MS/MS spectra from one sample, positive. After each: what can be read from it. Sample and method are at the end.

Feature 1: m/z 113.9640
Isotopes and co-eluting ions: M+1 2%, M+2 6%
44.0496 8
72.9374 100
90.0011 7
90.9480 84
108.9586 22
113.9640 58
Reads as iron adduct ion (FeC2H4NO+). RT 3.0 min. Collision energy 30.

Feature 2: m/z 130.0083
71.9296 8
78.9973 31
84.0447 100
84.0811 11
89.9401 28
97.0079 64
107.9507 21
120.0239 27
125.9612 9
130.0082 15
Reads as aluminium adduct ion (AlC3H5NO3+). The spectrum may be mixed. RT 3.0 min. Collision energy 30.

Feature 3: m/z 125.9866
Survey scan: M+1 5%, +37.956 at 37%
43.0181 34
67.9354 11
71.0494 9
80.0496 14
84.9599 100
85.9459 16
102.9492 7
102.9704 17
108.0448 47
Reads as inorganic or metal-containing ion. RT 3.0 min. Collision energy 30.

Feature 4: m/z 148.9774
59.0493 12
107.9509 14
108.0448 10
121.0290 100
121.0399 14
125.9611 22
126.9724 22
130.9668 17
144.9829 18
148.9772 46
Reads as iron adduct ion (FeC3H6N2Na+). This scan alone may not settle the call. The spectrum may be mixed. RT 3.0 min. Collision energy 30.

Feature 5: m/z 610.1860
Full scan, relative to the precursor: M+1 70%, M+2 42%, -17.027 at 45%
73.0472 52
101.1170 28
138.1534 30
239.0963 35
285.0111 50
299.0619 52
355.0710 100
Reads as siloxane background ion. RT 3.0 min. Collision energy 30.

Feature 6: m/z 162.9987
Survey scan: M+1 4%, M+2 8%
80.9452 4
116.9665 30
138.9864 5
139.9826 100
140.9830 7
Reads as inorganic or metal-containing ion. RT 3.0 min. Collision energy 30.

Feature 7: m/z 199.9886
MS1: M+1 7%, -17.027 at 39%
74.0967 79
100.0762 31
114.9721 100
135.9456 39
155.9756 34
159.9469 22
Reads as inorganic or metal-containing ion. This scan alone may not settle the call. RT 3.0 min. Collision energy 30.

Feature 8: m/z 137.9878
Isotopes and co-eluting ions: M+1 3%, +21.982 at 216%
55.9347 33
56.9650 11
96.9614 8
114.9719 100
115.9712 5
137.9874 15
Reads as inorganic or metal-containing ion. RT 3.0 min. Collision energy 30.

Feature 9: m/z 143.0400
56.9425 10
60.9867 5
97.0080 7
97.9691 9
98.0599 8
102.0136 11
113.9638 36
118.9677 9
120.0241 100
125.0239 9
Fragments with one fitting formula: 98.0599 C5H8NO+. The spectrum may be mixed. RT 3.0 min. Collision energy 30.

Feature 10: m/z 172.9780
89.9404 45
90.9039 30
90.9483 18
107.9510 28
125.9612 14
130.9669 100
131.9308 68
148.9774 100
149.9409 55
Reads as inorganic or metal-containing ion. The spectrum may be mixed. RT 3.0 min. Collision energy 30.

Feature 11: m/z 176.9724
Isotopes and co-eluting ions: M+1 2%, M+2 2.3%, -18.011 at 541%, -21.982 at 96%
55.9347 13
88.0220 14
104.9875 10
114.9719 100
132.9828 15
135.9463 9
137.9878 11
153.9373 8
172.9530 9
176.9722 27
Reads as inorganic or metal-containing ion. RT 3.0 min. Collision energy 30.

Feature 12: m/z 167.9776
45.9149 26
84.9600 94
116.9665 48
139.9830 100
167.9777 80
Reads as inorganic or metal-containing ion. RT 3.0 min. Collision energy 30.

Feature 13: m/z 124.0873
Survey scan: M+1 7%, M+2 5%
42.0340 39 C2H4N+ (loss of C4H6N2)
82.0592 5
95.0495 6
96.0449 7
100.0244 13
107.0609 7 C6H7N2+ (loss of NH3)
124.0871 100 C6H10N3+ (precursor)
Composition C6H10N3+; not identified further. This scan alone may not settle the call. RT 3.0 min. Collision energy 30.

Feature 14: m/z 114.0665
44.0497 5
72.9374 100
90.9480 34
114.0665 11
Ion formula probably C4H8N3O+. Much of the strong signal is not assigned to this ion. The spectrum may be mixed. RT 3.0 min. Collision energy 30.

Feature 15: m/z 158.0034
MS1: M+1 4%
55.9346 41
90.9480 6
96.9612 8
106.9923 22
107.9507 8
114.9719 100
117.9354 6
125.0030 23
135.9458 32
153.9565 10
Reads as inorganic or metal-containing ion. RT 3.0 min. Collision energy 30.

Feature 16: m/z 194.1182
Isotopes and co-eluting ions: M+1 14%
45.0336 3 C2H5O+
58.0654 27 C3H8N+
135.0446 64 C8H7O2+ (loss of C3H9N)
136.0480 4
142.9786 3
194.1183 100 C11H16NO2+ (precursor)
[M]+ of C11H16NO2; best candidate, uncertain: (4-carboxyphenyl)methyl-trimethylazanium, C[N+](C)(C)Cc1ccc(C(=O)O)cc1. RT 3.0 min. Collision energy 30.
Candidates for C11H16NO2 [M]+, with the chance of each: (4-carboxyphenyl)methyl-trimethylazanium, C[N+](C)(C)Cc1ccc(C(=O)O)cc1, p=0.55; (3-carboxyphenyl)methyl-trimethylazanium, C[N+](C)(C)Cc1cccc(C(=O)O)c1, p=0.06; something else, p=0.39

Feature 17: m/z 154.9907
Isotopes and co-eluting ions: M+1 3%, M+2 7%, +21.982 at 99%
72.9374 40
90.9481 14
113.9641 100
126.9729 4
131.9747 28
Reads as inorganic or metal-containing ion. RT 3.0 min. Collision energy 30.

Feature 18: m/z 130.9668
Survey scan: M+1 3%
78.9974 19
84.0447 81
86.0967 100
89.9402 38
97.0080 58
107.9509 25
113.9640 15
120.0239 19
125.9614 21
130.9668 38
Unknown. RT 3.0 min. Collision energy 30.

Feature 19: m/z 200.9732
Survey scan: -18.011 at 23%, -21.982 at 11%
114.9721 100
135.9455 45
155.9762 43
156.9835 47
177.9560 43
Reads as inorganic or metal-containing ion. RT 3.0 min. Collision energy 30.

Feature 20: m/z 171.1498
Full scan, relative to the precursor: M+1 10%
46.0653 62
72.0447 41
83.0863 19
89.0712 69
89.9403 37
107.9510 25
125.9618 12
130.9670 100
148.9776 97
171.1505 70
Ion formula probably C9H19N2O+. RT 3.0 min. Collision energy 30.

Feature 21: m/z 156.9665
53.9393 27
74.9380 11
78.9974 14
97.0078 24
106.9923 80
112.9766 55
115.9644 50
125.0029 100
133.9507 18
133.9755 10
Reads as inorganic or metal-containing ion. RT 3.0 min. Collision energy 30.

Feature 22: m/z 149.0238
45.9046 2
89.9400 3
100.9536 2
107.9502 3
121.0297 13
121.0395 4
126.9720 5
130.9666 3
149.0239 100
Composition C8H5O3+; not identified further. This scan alone may not settle the call. The spectrum may be mixed. RT 3.1 min. Collision energy 30.

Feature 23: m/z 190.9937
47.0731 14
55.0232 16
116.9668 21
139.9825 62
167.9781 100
Reads as inorganic or metal-containing ion. RT 3.1 min. Collision energy 30.

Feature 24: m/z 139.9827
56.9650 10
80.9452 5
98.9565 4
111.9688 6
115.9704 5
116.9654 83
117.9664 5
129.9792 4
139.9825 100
Reads as inorganic or metal-containing ion. This scan alone may not settle the call. RT 3.1 min. Collision energy 30.

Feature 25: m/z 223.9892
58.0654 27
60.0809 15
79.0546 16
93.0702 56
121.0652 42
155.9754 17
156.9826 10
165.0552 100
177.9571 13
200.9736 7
Unknown. The spectrum may be mixed. RT 3.1 min. Collision energy 30.

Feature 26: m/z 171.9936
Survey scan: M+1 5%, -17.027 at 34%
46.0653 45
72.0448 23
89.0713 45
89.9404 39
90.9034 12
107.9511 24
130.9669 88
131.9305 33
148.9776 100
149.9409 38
Reads as inorganic or metal-containing ion. RT 3.1 min. Collision energy 30.

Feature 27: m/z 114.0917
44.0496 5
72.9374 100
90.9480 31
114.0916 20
Ion formula probably C6H12NO+. Much of the strong signal is not assigned to this ion. The spectrum may be mixed. RT 3.1 min. Collision energy 30.

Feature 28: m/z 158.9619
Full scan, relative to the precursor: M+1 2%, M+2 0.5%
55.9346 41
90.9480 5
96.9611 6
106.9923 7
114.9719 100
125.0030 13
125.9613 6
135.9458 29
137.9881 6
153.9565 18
Reads as inorganic or metal-containing ion. RT 3.1 min. Collision energy 30.

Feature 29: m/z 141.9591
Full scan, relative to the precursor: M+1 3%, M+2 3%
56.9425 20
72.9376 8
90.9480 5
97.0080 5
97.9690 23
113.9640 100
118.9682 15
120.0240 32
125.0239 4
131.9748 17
Reads as inorganic or metal-containing ion. RT 3.1 min. Collision energy 30.

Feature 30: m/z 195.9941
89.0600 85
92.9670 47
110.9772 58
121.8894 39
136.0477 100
Reads as inorganic or metal-containing ion. This scan alone may not settle the call. RT 3.1 min. Collision energy 30.

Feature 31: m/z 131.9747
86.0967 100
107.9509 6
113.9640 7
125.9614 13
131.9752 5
Reads as iron adduct ion (FeC2H6NO2+). This scan alone may not settle the call. The spectrum may be mixed. RT 3.1 min. Collision energy 30.

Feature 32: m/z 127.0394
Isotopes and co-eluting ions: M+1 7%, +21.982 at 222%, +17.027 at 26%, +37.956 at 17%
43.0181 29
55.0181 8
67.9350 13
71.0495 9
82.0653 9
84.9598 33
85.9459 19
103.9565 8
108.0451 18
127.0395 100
Composition C6H7O3+; not identified further. RT 3.1 min. Collision energy 30.

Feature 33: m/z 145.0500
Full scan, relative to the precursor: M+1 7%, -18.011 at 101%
43.0181 28 C2H3O+
62.9291 6
71.0494 13 C4H7O+ (loss of C2H2O3)
85.0286 8 C4H5O2+ (loss of C2H4O2)
98.0606 13
99.0445 55 C5H7O2+ (loss of CH2O2)
121.9666 100
122.0191 10
127.0395 19 C6H7O3+ (loss of H2O)
145.0507 9 C6H9O4+ (precursor)
Composition C6H9O4+; not identified further. RT 3.1 min. Collision energy 30.

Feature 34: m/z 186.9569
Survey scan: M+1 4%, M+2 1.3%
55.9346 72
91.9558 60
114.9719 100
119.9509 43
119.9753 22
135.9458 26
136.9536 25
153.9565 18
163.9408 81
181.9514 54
Reads as inorganic or metal-containing ion. RT 3.1 min. Collision energy 30.

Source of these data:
Organism: Acinetobacter johnsonii
MS platform: Thermo Orbitrap Exploris 120
Group: psychrophile
Method: positive ion mode
Treatment: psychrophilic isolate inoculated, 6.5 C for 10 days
Material: sterilized milk culture
Strain: isolate F22
This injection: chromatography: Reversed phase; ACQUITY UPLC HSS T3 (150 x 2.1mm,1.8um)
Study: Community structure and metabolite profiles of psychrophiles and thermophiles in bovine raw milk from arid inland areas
